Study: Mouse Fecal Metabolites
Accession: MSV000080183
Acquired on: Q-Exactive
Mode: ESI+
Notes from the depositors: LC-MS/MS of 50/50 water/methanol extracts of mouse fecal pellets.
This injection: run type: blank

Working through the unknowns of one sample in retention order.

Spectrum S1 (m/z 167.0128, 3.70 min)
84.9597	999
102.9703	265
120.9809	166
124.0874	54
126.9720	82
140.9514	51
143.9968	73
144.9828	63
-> Likely inorganic or metal-containing ion.

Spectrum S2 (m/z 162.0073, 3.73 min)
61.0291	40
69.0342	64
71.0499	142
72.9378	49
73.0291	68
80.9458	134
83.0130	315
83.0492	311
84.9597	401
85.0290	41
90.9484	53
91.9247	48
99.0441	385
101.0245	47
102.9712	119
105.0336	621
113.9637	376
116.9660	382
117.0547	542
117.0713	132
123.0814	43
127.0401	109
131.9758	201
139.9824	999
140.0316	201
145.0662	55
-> Likely inorganic or metal-containing ion. This scan alone may not settle the call.

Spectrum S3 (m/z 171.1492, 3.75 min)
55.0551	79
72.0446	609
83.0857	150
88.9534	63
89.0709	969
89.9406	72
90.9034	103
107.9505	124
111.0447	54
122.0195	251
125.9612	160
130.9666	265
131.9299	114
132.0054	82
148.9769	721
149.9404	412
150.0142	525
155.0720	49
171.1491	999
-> Composition C9H19N2O+; not identified further. This scan alone may not settle the call.

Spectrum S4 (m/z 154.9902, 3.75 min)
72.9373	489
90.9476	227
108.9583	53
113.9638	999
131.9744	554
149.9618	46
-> Likely inorganic or metal-containing ion.

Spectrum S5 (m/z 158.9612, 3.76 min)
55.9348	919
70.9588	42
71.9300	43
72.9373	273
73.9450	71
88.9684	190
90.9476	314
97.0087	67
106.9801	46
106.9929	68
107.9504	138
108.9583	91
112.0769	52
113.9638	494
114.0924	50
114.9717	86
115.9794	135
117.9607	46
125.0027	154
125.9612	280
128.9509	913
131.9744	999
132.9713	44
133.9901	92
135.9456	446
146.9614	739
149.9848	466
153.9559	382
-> Likely inorganic or metal-containing ion.

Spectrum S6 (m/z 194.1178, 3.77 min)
58.0656	183	C3H8N+
102.9490	27
109.9598	40
113.9637	111
119.9524	37
125.9656	39
126.9734	44
131.9512	56
131.9742	63
135.0441	543	C8H7O2+ (C3H9N lost)
136.0478	63
142.9798	31
144.9842	34
149.0610	24	C9H9O2+ (C2H7N lost)
149.9613	97
167.9742	29
170.9729	85
172.9550	39
172.9799	89
190.9907	29
194.1178	999	C11H16NO2+ precursor
-> Tentative composition C11H16NO2+.
Candidates for C11H16NO2 [M]+, with the chance of each: (3-carboxyphenyl)methyl-trimethylazanium, C[N+](C)(C)Cc1cccc(C(=O)O)c1, p=0.31 | (4-carboxyphenyl)methyl-trimethylazanium, C[N+](C)(C)Cc1ccc(C(=O)O)cc1, p=0.05 | not listed, p=0.64

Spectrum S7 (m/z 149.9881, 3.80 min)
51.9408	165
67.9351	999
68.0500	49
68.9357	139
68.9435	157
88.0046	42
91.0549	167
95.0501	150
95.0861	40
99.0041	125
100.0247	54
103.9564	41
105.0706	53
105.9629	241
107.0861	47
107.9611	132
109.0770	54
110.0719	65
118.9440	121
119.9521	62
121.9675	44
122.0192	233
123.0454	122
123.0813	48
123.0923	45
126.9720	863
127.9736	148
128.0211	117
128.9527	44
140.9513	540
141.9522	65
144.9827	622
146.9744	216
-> Likely inorganic or metal-containing ion.

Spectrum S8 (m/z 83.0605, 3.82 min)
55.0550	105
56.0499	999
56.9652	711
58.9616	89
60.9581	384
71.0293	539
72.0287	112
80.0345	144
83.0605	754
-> Composition C4H7N2+; not identified further. This scan alone may not settle the call. Some main peaks are unassigned, so the spectrum may be mixed.

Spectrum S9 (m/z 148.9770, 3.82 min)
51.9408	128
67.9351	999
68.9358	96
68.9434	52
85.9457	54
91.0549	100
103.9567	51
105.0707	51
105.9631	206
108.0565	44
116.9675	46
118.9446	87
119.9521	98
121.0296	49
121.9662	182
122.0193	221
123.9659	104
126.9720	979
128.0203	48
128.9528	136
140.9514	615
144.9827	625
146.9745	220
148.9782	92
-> Likely inorganic or metal-containing ion.

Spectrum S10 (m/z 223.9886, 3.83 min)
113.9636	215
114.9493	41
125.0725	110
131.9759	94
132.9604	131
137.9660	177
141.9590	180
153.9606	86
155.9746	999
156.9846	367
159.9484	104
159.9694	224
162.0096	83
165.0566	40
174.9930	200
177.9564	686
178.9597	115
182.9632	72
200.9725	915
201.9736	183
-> Likely inorganic or metal-containing ion.

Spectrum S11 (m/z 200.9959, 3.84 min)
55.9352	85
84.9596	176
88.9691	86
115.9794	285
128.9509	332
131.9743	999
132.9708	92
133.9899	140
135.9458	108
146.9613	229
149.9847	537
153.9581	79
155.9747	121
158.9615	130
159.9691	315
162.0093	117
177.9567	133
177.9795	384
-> Likely inorganic or metal-containing ion.

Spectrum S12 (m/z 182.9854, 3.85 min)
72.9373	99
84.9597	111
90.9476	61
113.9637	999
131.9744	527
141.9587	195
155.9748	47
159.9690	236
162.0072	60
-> Likely inorganic or metal-containing ion.

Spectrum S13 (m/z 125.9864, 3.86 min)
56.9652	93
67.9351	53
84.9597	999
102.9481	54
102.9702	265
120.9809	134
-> Likely calcium adduct ion: CaC3H4NO2+.

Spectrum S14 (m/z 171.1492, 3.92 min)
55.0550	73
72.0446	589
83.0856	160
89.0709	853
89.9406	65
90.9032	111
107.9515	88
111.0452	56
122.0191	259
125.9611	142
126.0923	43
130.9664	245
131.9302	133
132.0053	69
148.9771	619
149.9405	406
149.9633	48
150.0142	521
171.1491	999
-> Composition C9H19N2O+; not identified further. This scan alone may not settle the call.

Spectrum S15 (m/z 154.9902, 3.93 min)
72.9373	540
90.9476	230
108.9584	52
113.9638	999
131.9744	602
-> Likely inorganic or metal-containing ion.
